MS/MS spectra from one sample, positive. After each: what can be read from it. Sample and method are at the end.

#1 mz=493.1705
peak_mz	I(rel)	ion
70.0657	4
85.0293	4	C4H5O2+
97.0291	4	C5H5O2+
123.0456	11
139.0401	5
151.0399	5	C8H7O3+
181.0505	5	C9H9O4+
205.0471	100	C9H10NaO4+
206.0538	11	C9H11NaO4+•
208.0970	32
209.1019	9
266.0793	16	C13H14O6+•
360.1501	12
493.1679	93	precursor
ID: Ion formula probably C22H30NaO11+. This scan alone may not settle the call. (p = 0.51). Eluted at 1.5 min.

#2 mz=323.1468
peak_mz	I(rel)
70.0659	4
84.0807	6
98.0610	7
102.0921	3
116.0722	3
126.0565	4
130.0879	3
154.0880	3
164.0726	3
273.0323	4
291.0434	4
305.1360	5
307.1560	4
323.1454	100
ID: Precursor loses H2O to 305.1360. Low-mass fragments fit 102.0921 C5H12NO+, 84.0807 C5H10N+, 70.0659 C4H8N+. Possible markers: 84.0807 (lysine or pipecolate immonium), 70.0659 (proline immonium). Eluted at 1.8 min.

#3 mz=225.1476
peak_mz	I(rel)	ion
81.0699	10	C6H9+ loss of C7H12O3
85.0284	92	C4H5O2+ loss of C9H16O
107.0854	5	C8H11+ loss of C5H10O3
109.1012	12	C8H13+ loss of C5H8O3
121.1012	10	C9H13+ loss of C4H8O3
123.1168	100	C9H15+ loss of C4H6O3
124.1202	13
125.0597	9	C7H9O2+ loss of C6H12O
149.0960	12	C10H13O+ loss of C3H8O2
155.0703	5	C8H11O3+ loss of C5H10
167.0701	10	C9H11O3+ loss of C4H10
181.0493	5
189.1274	6	C13H17O+ loss of 2 H2O
207.1345	17
ID: Likely formula C13H20O3 ([M+H]+, ion C13H21O3+). (p = 0.90). Eluted at 1.8 min.

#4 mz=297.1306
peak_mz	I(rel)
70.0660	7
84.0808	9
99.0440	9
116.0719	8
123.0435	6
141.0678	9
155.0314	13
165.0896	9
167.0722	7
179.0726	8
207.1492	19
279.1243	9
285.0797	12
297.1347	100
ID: Precursor loses C5H8O4 to 165.0896. Low-mass fragments fit 84.0808 C5H10N+, 70.0660 C4H8N+. Possible markers: 84.0808 (lysine or pipecolate immonium), 70.0660 (proline immonium). Eluted at 1.8 min.

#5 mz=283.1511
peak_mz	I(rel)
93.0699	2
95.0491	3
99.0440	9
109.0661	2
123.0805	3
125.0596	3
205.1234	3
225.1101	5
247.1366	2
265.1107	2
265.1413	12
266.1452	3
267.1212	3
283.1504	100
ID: Precursor loses H2O to 265.1413. Low-mass fragments fit 93.0699 C7H9+. Eluted at 1.8 min.

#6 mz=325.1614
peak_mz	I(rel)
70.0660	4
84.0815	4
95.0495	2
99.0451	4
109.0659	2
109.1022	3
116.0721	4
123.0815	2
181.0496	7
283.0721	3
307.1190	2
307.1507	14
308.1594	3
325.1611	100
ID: Precursor loses H2O to 307.1507. Low-mass fragments fit 95.0495 C6H7O+, 84.0815 C5H10N+, 70.0660 C4H8N+. Possible markers: 84.0815 (lysine or pipecolate immonium), 70.0660 (proline immonium). Eluted at 1.9 min.

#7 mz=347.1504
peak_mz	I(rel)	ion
137.0598	6	C8H9O2+
147.0441	6	C9H7O2+
167.0705	6	C9H11O3+ loss of C10H12O3
175.0754	11	C11H11O2+ loss of C8H12O4
211.0754	100	C14H11O2+ loss of C5H12O4
212.0788	18
225.0909	13	C15H13O2+ loss of C4H10O4
251.1063	11	C17H15O2+ loss of C2H8O4
253.0854	18	C16H13O3+ loss of C3H10O3
257.0955	6	C19H13O+ loss of H10O5
269.1166	5	C17H17O3+ loss of C2H6O3
275.1063	11	C19H15O2+ loss of H8O4
293.1155	5	C19H17O3+ loss of 3 H2O
311.1261	7	C19H19O4+ loss of 2 H2O
ID: [M+H]+ of C19H22O6; a weak lead is Oc1ccc2cc1-c1cc(ccc1O)CC(O)C(O)CC(O)C(O)C2 or something close to it. (p = 0.50). Eluted at 2.0 min.
Structure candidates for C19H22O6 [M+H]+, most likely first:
- Oc1ccc2cc1-c1cc(ccc1O)CC(O)C(O)CC(O)C(O)C2, p=35%
- Oc1ccc2cc1-c1cc(ccc1O)CC(O)C(O)C(O)CC(O)C2, p=11%
- something else, p=54%

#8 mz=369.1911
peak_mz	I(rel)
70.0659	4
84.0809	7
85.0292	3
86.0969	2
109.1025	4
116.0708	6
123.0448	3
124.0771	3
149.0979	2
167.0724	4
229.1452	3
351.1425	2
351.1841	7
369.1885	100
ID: Low-mass fragments fit 123.0448 C7H7O2+, 116.0708 C5H10NO2+, 86.0969 C5H12N+, 85.0292 C4H5O2+, 84.0809 C5H10N+, 70.0659 C4H8N+. Possible markers: 86.0969 (leucine or isoleucine immonium), 84.0809 (lysine or pipecolate immonium), 70.0659 (proline immonium). Eluted at 2.0 min.

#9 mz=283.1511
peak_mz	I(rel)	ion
85.0284	2	C4H5O2+ loss of C9H19NaO3
95.0490	3	C6H7O+ loss of C7H17NaO4
99.0440	4	C5H7O2+ loss of C8H17NaO3
109.0647	2	C7H9O+ loss of C6H15NaO4
123.0819	2
125.0599	1	C7H9O2+ loss of C6H15NaO3
161.0598	2
165.0930	2
167.0703	3
205.1254	2
247.1322	3
265.1406	30	C13H22NaO4+ loss of H2O
266.1443	5
283.1507	100	precursor
ID: Likely formula C13H24O5 ([M+Na]+, ion C13H24NaO5+). (p = 0.80). Eluted at 2.0 min.

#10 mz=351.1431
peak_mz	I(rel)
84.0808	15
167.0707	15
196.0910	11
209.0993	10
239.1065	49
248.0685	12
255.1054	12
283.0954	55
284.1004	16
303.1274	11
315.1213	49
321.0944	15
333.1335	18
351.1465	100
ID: Precursor loses H2O to 333.1335, 2 H2O to 315.1213. Low-mass fragments fit 84.0808 C5H10N+. Possible markers: 84.0808 (lysine or pipecolate immonium). Eluted at 2.0 min.

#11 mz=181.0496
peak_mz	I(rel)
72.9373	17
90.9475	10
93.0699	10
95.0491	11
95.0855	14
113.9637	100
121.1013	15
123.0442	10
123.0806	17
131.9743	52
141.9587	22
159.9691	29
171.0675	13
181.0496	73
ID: The ion is C9H9O4+. May be an in-source fragment. Some main peaks are unassigned, so the spectrum may be mixed. Eluted at 2.0 min.

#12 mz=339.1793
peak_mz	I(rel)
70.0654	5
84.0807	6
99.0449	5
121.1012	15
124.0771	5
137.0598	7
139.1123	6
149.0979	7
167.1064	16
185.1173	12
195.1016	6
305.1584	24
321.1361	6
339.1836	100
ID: Low-mass fragments fit 139.1123 C9H15O+, 121.1012 C9H13+, 99.0449 C5H7O2+, 84.0807 C5H10N+, 70.0654 C4H8N+. Possible markers: 84.0807 (lysine or pipecolate immonium), 70.0654 (proline immonium). Eluted at 2.1 min.

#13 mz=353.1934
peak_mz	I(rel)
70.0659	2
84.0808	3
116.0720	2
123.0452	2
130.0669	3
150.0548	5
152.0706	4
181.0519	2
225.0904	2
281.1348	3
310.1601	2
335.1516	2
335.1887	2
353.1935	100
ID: Low-mass fragments fit 84.0808 C5H10N+, 70.0659 C4H8N+. Possible markers: 84.0808 (lysine or pipecolate immonium), 70.0659 (proline immonium). Eluted at 2.1 min.

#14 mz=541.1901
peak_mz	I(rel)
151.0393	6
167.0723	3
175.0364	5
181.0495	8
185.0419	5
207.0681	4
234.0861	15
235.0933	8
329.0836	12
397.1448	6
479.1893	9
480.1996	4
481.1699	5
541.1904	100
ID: Precursor loses C2H4O2 to 481.1699. Eluted at 2.1 min.

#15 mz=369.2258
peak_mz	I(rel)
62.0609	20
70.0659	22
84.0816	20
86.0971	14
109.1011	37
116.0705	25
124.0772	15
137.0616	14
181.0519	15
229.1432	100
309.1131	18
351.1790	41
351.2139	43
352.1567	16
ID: Precursor loses H2O to 351.2139. Low-mass fragments fit 116.0705 C5H10NO2+, 109.1011 C8H13+, 86.0971 C5H12N+, 84.0816 C5H10N+, 70.0659 C4H8N+, 62.0609 C2H8NO+. Possible markers: 84.0816 (lysine or pipecolate immonium), 70.0659 (proline immonium). Eluted at 2.1 min.

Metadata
Source: Homo sapiens
Acquired on: Q Exactive
Preparation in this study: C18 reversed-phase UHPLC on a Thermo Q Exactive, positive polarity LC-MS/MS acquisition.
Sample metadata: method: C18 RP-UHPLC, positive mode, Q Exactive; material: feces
Dataset: ONR HumanStudy
